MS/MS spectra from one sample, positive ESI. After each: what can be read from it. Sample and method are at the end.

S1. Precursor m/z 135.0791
above 25% of base peak: 107.086 [C8H11+ loss of CO]. 5-25%: 79.054 [C6H7+ loss of C3H4O], 91.054 [C7H7+ loss of C2H4O], 105.070 [C8H9+ loss of CH2O], 109.065 [C7H9O+ loss of C2H2], 119.060, 135.080 [C9H11O+ precursor]. below 5%: 97.924, 130.022.
Assignment: Likely formula C9H10O ([M+H]+, ion C9H11O+). Confidence 0.85. Eluted at 398 s.
Candidates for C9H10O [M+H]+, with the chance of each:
- 27% Cinnamic alcohol, OCC=Cc1ccccc1
- 11% 2,4-Dimethylbenzaldehyde, Cc1ccc(C=O)c(C)c1
- 3% 2-but-1-en-3-yn-2-ylpent-2-enal, C#CC(=C)C(C=O)=CCC
- 59% other

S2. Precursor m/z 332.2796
above 25% of base peak: 149.060, 203.128 [C10H19O4+], 259.190 [C14H27O4+ loss of C4H11N]. 5-25%: 54.920, 69.070 [C5H9+], 79.054 [C6H7+], 81.070 [C6H9+], 93.070 [C7H9+], 105.034 [C7H5O+], 121.101 [C9H13+], 139.112 [C9H15O+].
Assignment: Ion formula C18H38NO4+; adduct and structure open. Confidence 0.99. Eluted at 409 s.

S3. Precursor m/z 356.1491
above 25% of base peak: 97.065 [C6H9O+], 125.060 [C7H9O2+]. 5-25%: 69.070 [C5H9+], 79.054 [C6H7+], 99.044 [C5H7O2+], 176.208, 200.965, 215.070 [C13H11O3+], 324.917.
Assignment: Best ion formula, uncertain: C20H22NO5+. This ion alone may not settle the call. Confidence 0.58. Eluted at 407 s.

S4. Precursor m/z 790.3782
above 25% of base peak: 105.070 [C8H9+], 605.550. 5-25%: 55.054 [C4H7+], 57.070 [C4H9+], 67.054 [C5H7+], 69.070 [C5H9+], 71.086 [C5H11+], 81.070 [C6H9+], 83.085 [C6H11+], 93.070 [C7H9+], 95.086 [C7H11+], 109.101 [C8H13+], 121.065 [C8H9O+], 387.178.
Assignment: Likely formula C22H26O6 ([2M+NH4]+, ion C44H56NO12+). This ion alone may not settle the call. Confidence 0.79. Eluted at 374 s.

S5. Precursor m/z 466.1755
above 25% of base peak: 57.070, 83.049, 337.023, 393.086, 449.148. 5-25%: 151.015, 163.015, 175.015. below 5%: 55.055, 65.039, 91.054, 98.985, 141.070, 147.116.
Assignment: Neutral losses: NH3 to 449.148. Low-mass fragments fit 83.049 C5H7O+, 57.070 C4H9+. Eluted at 384 s.

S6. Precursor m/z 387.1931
above 25% of base peak: 175.016, 331.130 [C17H19N2O5+ loss of C4H8], 387.193 [C21H27N2O5+ precursor]. 5-25%: 57.070 [C4H9+], 71.049 [C4H7O+], 83.049 [C5H7O+], 101.060 [C5H9O2+], 231.078, 275.068. below 5%: 55.055 [C4H7+], 95.049, 105.070, 147.116, 227.047.
Assignment: Best ion formula, uncertain: C21H27N2O5+. Confidence 0.75. Eluted at 398 s.

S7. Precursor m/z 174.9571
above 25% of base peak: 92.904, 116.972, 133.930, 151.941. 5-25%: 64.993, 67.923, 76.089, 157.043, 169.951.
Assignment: Likely inorganic or metal-containing ion. Confidence 0.80. Eluted at 394 s.

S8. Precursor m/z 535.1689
above 25% of base peak: 489.162 [C25H24F3N2O5+ loss of CH2O2]. 5-25%: 103.054 [C8H7+], 128.967, 131.050, 147.890, 188.088, 197.041, 489.092, 535.169 [C26H26F3N2O7+ precursor]. below 5%: 63.945, 199.127.
Assignment: Tentatively CC(C)(C(=O)O)c1cc2cc(NC(=O)C3(c4ccc5c(c4)OC(F)(F)O5)CC3)c(F)cc2n1CC(O)CO (C26H25F3N2O7, [M+H]+). Likely class: Indoles and derivatives. Confidence 0.69. Eluted at 393 s.
Candidates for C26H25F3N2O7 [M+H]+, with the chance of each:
- 69% CC(C)(C(=O)O)c1cc2cc(NC(=O)C3(c4ccc5c(c4)OC(F)(F)O5)CC3)c(F)cc2n1CC(O)CO
- 31% other

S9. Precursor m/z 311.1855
above 25% of base peak: 57.070 [C4H9+], 209.117 [C12H17O3+], 237.112 [C13H17O4+ loss of C4H10O], 255.122 [C13H19O5+ loss of C4H8]. 5-25%: 111.044 [C6H7O2+], 153.055 [C8H9O3+], 181.122 [C11H17O2+], 191.107 [C12H15O2+], 293.176, 311.185 [C17H27O5+ precursor]. below 5%: 109.029 [C6H5O2+], 135.044 [C8H7O2+], 138.958, 201.078.
Assignment: Likely formula C17H26O5 ([M+H]+, ion C17H27O5+). Confidence 0.89. Eluted at 383 s.

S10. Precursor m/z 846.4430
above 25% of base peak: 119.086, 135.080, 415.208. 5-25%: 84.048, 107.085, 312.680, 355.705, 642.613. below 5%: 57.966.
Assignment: Low-mass fragments fit 135.080 C9H11O+, 119.086 C9H11+, 107.085 C8H11+. Eluted at 399 s.

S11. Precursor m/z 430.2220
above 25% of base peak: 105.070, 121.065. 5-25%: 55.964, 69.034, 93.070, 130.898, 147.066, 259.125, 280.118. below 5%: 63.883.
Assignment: Low-mass fragments fit 147.066 C7H7N4+, 121.065 C8H9O+, 105.070 C8H9+, 93.070 C7H9+, 69.034 C4H5O+. Eluted at 374 s.

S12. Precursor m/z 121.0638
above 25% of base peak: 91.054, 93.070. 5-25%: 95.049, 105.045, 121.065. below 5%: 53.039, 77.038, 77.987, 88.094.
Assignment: Neutral losses: CO to 93.070, CH2O to 91.054. Low-mass fragments fit 105.045 C6H5N2+, 95.049 C6H7O+, 93.070 C7H9+, 91.054 C7H7+. Eluted at 373 s.

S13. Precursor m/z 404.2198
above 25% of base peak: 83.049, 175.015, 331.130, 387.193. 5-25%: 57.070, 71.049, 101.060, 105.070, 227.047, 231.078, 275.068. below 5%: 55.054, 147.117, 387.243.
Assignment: Likely metal adduct ion. Confidence 0.57. Eluted at 398 s.

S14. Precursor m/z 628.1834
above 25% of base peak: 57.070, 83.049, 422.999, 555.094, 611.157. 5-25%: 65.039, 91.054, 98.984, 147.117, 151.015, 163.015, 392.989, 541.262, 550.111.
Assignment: Neutral losses: NH3 to 611.157. Low-mass fragments fit 147.117 C11H15+, 91.054 C7H7+, 83.049 C5H7O+, 65.039 C5H5+, 57.070 C4H9+. Eluted at 408 s.

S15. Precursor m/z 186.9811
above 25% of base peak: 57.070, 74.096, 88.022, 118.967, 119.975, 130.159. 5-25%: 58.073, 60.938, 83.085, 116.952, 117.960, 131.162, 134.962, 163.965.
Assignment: Likely inorganic or metal-containing ion. This scan alone may not settle the call. Confidence 0.78. Eluted at 379 s.

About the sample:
Species: Homo sapiens
Acquired on: Q Exactive
Sample: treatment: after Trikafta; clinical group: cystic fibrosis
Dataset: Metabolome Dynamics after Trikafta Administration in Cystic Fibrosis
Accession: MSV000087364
